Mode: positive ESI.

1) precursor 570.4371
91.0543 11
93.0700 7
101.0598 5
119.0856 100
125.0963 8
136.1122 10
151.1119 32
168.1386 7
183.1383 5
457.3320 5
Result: Formula candidates: C32H60NO7+ (100% of fragment height). Under C32H60NO7+: peaks explained: 457.3320 C29H45O4+, 183.1383 C11H19O2+, 168.1386 C10H18NO+, 151.1119 C10H15O+, 125.0963 C8H13O+, 119.0856 C9H11+, 101.0598 C5H9O2+, 93.0700 C7H9+, 91.0543 C7H7+. Retention time: 11.5 min.

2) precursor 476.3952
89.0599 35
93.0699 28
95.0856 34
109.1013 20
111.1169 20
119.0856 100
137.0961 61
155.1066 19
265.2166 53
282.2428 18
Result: Tentative composition C26H54NO6+. This spectrum alone may not be enough to confirm it. Confidence 0.53. Retention time: 11.6 min.
Peak formulas, by exact mass: 155.1066: C9H15O2+; 137.0961: C9H13O+; 119.0856: C9H11+; 111.1169: C8H15+; 109.1013: C8H13+; 95.0856: C7H11+; 93.0699: C7H9+

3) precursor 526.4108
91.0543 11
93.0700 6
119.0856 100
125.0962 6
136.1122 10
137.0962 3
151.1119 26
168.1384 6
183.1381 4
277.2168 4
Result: Tentative composition C30H56NO6+. This scan alone may not settle the call. Confidence 0.81. Retention time: 11.6 min.
Peak formulas, by exact mass: 277.2168: C18H29O2+; 168.1384: C10H18NO+; 151.1119: C10H15O+; 125.0962: C8H13O+; 119.0856: C9H11+; 93.0700: C7H9+; 91.0543: C7H7+

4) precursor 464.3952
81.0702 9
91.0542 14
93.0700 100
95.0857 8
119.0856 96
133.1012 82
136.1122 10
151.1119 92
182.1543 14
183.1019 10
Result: Tentative composition C25H54NO6+. Another ion of the same compound would help confirm this. Confidence 0.72. Retention time: 11.6 min.
Peak formulas, by exact mass: 183.1019: C10H15O3+; 182.1543: C11H20NO+; 151.1119: C10H15O+; 136.1122: C9H14N+; 133.1012: C10H13+; 119.0856: C9H11+; 95.0857: C7H11+; 93.0700: C7H9+; 91.0542: C7H7+; 81.0702: C6H9+

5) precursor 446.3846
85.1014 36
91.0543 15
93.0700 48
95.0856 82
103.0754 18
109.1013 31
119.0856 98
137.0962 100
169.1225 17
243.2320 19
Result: Likely formula C25H48O5 ([M+NH4]+, ion C25H52NO5+). Confidence 0.77. Retention time: 11.6 min.
Peak formulas, by exact mass: 243.2320: C15H31O2+; 169.1225: C10H17O2+; 137.0962: C9H13O+; 119.0856: C9H11+; 109.1013: C8H13+; 103.0754: C5H11O2+; 95.0856: C7H11+; 93.0700: C7H9+; 91.0543: C7H7+; 85.1014: C6H13+

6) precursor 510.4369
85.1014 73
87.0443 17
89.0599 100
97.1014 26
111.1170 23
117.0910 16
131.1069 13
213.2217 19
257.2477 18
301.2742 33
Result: [M+NH4]+ of C27H56O7; a weak lead is CCCCCCCCCCCCCCCOCCOCCOCCOCCOCCOCCO or something close to it. Class: Organooxygen compounds. Confidence 0.52. Retention time: 11.5 min.
Peak formulas, by exact mass: 257.2477: C16H33O2+; 213.2217: C14H29O+; 131.1069: C7H15O2+; 117.0910: C6H13O2+; 111.1170: C8H15+; 97.1014: C7H13+; 87.0443: C4H7O2+; 85.1014: C6H13+

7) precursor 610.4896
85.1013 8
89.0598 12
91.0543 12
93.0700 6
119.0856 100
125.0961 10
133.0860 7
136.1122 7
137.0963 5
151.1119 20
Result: Formula candidates: C32H68NO9+ (100% of fragment height). The first would be C32H64O9 as [M+NH4]+. Under C32H68NO9+: fragment formulas: 151.1119 C10H15O+, 137.0963 C9H13O+, 125.0961 C8H13O+, 119.0856 C9H11+, 93.0700 C7H9+, 91.0543 C7H7+, 85.1013 C6H13+. Retention time: 11.6 min.

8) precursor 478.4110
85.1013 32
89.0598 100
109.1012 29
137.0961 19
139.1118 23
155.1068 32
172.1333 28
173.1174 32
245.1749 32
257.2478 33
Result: Tentative composition C26H56NO6+. Confidence 0.53. Retention time: 11.6 min.
Peak formulas, by exact mass: 257.2478: C16H33O2+; 245.1749: C13H25O4+; 173.1174: C9H17O3+; 172.1333: C9H18NO2+; 155.1068: C9H15O2+; 139.1118: C9H15O+; 137.0961: C9H13O+; 109.1012: C8H13+; 85.1013: C6H13+

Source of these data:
Source given for the study: environmental samples
MS platform: Q Exactive
Preparation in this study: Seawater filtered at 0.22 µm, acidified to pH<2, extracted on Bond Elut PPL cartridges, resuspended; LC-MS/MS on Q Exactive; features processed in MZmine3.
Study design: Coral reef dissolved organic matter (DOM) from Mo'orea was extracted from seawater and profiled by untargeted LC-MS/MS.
Setting: coral reef, Mo'orea
Method: Q Exactive LC-MS/MS, PPL extract
Material: seawater DOM (PPL extract)
Study: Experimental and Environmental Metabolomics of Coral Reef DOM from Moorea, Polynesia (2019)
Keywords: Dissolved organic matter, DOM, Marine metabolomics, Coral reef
